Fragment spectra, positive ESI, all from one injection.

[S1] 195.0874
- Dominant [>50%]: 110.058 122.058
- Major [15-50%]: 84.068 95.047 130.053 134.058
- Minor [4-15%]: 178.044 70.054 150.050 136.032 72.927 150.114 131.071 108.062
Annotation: Formula candidates: C8H11N4O2+, score 0.65. If right, neutral C8H10N4O2, [M+H]+. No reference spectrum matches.

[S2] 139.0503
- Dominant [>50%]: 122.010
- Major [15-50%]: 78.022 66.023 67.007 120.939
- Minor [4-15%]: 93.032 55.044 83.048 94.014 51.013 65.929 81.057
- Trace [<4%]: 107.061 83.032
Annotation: The ion is C6H7N2O2+. This scan alone may not settle the call.

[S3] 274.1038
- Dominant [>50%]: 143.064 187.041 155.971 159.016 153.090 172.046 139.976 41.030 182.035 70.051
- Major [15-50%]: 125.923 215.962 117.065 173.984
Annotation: Low-mass fragments fit 117.065 C4H9N2O2+. No confident formula. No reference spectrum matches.

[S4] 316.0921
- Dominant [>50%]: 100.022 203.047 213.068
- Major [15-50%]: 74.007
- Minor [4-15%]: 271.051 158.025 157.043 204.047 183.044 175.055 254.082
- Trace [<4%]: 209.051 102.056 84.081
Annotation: Formula candidates: C16H15FN3OS+, score 0.46. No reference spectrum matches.

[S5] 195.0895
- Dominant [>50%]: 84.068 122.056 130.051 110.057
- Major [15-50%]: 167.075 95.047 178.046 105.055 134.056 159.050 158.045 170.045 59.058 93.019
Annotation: No confident formula. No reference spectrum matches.

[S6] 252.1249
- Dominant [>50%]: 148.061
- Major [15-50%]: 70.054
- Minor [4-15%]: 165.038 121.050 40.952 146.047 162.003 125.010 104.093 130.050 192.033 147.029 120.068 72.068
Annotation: Formula candidates: C13H18NO4+, score 0.15. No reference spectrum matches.

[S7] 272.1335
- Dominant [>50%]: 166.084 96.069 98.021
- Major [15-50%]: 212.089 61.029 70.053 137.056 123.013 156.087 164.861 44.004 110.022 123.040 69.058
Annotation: Low-mass fragments fit 61.029 C2H5O2+. No confident formula. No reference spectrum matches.

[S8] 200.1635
- Dominant [>50%]: 154.158 [C10H20N+] 86.097 [C5H12N+] 84.080 [C5H10N+]
- Major [15-50%]: 41.039 [C3H5+] 43.055 [C3H7+] 88.039 [C3H6NO2+] 69.070 [C5H9+] 85.089 55.054 [C4H7+] 70.066 [C4H8N+] 122.095 [C8H12N+] 140.014 83.060
- Minor [4-15%]: 71.085 [C5H11+]
Annotation: Ion formula probably C11H22NO2+. Estimated probability 0.88.

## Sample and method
Sample origin: Homo sapiens
Instrument: 6545 Q-TOF LC/MS
Study: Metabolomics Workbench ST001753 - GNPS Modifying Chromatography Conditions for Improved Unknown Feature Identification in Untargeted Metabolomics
